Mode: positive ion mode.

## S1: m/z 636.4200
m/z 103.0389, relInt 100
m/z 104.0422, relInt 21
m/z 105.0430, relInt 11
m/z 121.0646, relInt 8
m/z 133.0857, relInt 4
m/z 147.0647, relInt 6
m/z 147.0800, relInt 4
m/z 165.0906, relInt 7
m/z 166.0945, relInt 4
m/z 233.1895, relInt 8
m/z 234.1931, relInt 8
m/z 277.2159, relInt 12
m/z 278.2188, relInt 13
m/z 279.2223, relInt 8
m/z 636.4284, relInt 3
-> Best ion formula, uncertain: C32H60NO11+. What was isolated is the M+2 isotope of that ion. (p = 0.53). RT = 965 s

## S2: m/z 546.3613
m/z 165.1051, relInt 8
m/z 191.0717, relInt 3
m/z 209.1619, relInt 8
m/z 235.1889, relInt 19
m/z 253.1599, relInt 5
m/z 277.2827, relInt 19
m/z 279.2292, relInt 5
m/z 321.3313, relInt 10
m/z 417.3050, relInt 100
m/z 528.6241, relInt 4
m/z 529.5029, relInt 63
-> The ion is C28H52NO9+. A better scan would help confirm this. RT = 1005 s

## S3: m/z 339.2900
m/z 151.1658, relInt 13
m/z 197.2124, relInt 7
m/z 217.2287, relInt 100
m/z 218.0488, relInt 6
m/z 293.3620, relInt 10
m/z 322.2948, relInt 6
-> The ion is C21H39O3+. A better scan would help confirm this. Some main peaks are unassigned, so the spectrum may be mixed. RT = 957 s

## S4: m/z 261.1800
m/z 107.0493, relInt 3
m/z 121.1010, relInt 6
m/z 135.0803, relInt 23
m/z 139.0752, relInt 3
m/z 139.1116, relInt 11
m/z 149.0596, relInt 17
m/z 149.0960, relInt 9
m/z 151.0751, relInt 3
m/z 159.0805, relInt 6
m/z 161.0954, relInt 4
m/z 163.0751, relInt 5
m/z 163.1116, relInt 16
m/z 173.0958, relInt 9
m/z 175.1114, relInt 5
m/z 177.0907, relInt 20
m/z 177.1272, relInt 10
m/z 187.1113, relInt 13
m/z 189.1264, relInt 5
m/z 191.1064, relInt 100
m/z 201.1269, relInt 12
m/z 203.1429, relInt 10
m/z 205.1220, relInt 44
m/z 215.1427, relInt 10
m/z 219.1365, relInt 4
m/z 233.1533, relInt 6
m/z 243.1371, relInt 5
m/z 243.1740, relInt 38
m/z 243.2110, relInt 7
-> Fragments with one fitting formula: 139.1116 C9H15O+. RT = 975 s

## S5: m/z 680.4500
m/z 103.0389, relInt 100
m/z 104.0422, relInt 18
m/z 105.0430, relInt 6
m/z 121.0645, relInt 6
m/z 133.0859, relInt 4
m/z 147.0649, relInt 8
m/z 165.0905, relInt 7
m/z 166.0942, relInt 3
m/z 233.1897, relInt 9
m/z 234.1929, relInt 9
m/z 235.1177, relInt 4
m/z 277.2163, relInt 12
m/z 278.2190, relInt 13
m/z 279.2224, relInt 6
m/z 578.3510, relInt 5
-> Best ion formula, uncertain: C34H64NO12+. What was isolated is the M+2 isotope of that ion. (p = 0.59). RT = 950 s

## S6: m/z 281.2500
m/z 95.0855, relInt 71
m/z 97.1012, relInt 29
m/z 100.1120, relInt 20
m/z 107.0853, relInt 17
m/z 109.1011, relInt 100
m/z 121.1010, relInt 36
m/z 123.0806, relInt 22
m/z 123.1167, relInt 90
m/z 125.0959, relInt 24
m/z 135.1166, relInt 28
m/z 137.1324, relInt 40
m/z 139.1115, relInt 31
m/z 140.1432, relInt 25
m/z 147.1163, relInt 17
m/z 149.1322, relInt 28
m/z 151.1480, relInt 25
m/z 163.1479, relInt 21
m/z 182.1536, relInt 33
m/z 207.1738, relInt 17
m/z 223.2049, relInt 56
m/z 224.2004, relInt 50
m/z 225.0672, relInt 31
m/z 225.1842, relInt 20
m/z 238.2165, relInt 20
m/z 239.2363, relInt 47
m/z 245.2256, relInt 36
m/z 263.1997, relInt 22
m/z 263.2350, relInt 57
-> No annotation. RT = 959 s

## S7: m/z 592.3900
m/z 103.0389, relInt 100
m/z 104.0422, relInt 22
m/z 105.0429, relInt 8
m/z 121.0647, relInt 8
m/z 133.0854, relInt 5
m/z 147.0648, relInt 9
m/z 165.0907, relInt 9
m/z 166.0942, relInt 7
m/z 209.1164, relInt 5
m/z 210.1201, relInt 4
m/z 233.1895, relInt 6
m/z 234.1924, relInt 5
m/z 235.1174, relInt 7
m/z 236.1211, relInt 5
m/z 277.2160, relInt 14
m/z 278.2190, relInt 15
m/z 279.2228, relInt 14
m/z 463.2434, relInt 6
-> Fragments with one fitting formula: 121.0647 C8H9O+, 103.0389 C4H7O3+. RT = 983 s

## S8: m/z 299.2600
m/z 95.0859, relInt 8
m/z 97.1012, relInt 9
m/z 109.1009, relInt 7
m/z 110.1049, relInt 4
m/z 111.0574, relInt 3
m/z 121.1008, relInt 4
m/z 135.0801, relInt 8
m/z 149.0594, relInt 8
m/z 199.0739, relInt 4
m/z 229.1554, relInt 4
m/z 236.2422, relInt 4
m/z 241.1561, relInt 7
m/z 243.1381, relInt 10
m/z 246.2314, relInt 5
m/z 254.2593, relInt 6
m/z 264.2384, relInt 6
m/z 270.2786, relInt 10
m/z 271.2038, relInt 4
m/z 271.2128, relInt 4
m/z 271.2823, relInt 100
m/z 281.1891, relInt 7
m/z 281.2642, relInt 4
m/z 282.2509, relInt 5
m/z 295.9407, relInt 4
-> Fragments with one fitting formula: 97.1012 C7H13+, 95.0859 C7H11+. RT = 958 s

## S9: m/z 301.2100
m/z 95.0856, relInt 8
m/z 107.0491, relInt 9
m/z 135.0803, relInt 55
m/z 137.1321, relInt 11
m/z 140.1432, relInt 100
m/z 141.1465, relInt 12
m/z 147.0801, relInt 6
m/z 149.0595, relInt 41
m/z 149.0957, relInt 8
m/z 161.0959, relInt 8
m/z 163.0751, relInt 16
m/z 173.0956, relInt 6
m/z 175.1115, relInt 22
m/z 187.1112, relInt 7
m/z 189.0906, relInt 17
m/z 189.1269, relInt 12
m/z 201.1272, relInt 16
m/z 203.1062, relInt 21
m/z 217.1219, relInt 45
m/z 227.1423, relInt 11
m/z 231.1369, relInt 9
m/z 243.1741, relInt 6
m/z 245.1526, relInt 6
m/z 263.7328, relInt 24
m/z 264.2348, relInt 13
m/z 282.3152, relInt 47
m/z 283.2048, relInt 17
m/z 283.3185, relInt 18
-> Fragments with one fitting formula: 137.1321 C10H17+, 95.0856 C7H11+. RT = 1002 s

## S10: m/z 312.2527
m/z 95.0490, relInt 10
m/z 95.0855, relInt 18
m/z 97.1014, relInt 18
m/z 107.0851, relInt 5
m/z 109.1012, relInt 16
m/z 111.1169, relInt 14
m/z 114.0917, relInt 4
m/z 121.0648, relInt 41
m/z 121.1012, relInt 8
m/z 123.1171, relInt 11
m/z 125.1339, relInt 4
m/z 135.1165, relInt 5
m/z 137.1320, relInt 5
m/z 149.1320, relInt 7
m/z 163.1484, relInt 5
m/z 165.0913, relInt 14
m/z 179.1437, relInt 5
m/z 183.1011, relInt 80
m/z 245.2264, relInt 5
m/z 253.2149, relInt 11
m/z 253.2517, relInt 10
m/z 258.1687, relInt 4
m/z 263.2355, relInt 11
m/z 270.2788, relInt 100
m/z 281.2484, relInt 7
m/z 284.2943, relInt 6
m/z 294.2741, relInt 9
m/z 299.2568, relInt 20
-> Best ion formula, uncertain: C18H34NO3+. A better scan would help confirm this. (p = 0.70). RT = 962 s

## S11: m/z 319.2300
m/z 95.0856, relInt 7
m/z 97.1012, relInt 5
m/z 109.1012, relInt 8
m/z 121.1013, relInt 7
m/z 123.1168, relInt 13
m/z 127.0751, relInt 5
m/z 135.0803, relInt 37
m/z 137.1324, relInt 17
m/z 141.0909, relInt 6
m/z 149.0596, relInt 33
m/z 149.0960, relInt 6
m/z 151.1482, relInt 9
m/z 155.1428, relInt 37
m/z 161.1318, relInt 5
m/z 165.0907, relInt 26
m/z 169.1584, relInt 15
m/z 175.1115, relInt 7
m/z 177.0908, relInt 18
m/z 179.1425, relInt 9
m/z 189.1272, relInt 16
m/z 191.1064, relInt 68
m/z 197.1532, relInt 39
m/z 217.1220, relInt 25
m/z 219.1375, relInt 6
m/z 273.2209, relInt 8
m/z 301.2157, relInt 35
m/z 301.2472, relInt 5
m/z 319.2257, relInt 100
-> Fragments with one fitting formula: 109.1012 C8H13+, 97.1012 C7H13+, 95.0856 C7H11+. RT = 1007 s

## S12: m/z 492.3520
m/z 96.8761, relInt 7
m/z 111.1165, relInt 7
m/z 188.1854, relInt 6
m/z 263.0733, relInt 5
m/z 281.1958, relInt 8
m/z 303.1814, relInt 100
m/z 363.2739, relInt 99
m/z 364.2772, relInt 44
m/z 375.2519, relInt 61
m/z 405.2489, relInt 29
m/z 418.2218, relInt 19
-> Candidate ion formulas, none certain: C25H50NO8+, score 0.78. If C25H50NO8+: fragments: 375.2519 C23H35O4+, 363.2739 C19H39O6+, 303.1814 C15H27O6+. RT = 996 s

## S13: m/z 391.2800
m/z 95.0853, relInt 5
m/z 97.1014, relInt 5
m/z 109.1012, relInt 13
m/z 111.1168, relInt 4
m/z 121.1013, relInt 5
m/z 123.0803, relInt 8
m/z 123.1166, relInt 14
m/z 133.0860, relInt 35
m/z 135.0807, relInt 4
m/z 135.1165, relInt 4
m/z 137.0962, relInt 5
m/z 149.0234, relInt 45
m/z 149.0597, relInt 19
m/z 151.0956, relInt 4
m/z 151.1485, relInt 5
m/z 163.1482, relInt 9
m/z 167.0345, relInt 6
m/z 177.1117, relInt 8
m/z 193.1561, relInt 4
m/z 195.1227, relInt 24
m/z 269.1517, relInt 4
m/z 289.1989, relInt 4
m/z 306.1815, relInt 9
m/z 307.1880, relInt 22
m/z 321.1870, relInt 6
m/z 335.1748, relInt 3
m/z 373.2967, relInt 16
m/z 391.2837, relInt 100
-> Fragments with one fitting formula: 163.1482 C12H19+, 151.1485 C11H19+, 137.0962 C9H13O+, 133.0860 C6H13O3+, 123.1166 C9H15+, 123.0803 C8H11O+, 109.1012 C8H13+, 95.0853 C7H11+. RT = 1009 s

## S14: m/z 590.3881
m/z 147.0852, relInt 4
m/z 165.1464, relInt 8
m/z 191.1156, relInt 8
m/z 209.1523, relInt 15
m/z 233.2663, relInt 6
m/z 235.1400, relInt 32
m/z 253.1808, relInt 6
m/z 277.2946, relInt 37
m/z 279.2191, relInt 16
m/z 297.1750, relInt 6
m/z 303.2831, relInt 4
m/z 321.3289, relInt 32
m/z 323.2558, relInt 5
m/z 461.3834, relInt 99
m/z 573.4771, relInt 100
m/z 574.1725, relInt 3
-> The ion is C30H56NO10+. A better scan would help confirm this. Some main peaks are unassigned, so the spectrum may be mixed. RT = 981 s

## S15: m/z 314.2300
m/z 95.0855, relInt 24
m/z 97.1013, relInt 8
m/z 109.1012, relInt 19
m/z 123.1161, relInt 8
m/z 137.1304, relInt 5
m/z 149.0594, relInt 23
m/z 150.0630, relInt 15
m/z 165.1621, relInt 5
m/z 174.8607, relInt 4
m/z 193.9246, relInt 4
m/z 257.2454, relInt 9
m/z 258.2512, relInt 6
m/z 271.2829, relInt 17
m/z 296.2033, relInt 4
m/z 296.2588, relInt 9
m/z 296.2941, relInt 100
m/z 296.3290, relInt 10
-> Fragments with one fitting formula: 123.1161 C9H15+, 109.1012 C8H13+, 97.1013 C7H13+, 95.0855 C7H11+. RT = 975 s

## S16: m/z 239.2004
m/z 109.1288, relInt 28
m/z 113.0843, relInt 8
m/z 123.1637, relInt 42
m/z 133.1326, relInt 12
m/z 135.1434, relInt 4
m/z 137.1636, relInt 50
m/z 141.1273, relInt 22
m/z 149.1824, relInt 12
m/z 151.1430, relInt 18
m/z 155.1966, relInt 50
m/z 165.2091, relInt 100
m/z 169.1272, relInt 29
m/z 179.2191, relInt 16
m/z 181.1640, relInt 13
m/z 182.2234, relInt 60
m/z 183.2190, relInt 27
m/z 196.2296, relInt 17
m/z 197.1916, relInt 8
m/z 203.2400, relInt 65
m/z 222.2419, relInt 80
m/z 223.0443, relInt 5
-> Best ion formula, uncertain: C15H27O2+. A better scan would help confirm this. Some main peaks are unassigned, so the spectrum may be mixed. RT = 972 s

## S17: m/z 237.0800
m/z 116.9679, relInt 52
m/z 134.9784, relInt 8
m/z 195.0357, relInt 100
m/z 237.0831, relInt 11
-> Best ion formula, uncertain: C10H13N4OS+. A better scan would help confirm this. Some main peaks are unassigned, so the spectrum may be mixed. RT = 970 s

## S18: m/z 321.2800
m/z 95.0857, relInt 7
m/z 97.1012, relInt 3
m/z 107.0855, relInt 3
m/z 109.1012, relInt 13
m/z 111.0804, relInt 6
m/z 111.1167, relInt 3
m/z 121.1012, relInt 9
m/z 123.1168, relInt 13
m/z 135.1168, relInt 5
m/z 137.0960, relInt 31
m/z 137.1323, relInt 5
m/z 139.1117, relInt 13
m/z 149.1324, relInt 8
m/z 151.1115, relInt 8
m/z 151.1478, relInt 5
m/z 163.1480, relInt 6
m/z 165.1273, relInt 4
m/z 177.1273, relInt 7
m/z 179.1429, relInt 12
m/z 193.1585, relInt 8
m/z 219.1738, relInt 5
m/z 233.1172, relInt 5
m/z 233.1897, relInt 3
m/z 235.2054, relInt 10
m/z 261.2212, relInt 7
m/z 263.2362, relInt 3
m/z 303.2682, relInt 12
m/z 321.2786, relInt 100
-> Ion C21H37O2+, likely [M+H]+ of C21H36O2; structure open. (p = 0.76). RT = 963 s

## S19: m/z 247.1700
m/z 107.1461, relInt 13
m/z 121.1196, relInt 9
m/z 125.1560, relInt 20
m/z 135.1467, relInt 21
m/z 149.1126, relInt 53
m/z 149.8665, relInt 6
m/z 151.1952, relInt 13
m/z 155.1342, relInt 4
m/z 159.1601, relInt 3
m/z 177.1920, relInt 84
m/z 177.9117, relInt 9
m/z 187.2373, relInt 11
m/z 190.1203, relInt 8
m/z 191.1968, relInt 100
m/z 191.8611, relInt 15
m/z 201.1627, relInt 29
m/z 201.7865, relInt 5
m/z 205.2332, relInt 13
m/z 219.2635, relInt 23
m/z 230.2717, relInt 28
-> The ion is C16H23O2+. A better scan would help confirm this. Some main peaks are unassigned, so the spectrum may be mixed. RT = 946 s

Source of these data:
Sample origin: Homo sapiens
Instrument: LTQ Orbitrap Velos
Treatment: icMERS-CoV infection
Material: primary human airway epithelial cells
Time: 0 h
Method: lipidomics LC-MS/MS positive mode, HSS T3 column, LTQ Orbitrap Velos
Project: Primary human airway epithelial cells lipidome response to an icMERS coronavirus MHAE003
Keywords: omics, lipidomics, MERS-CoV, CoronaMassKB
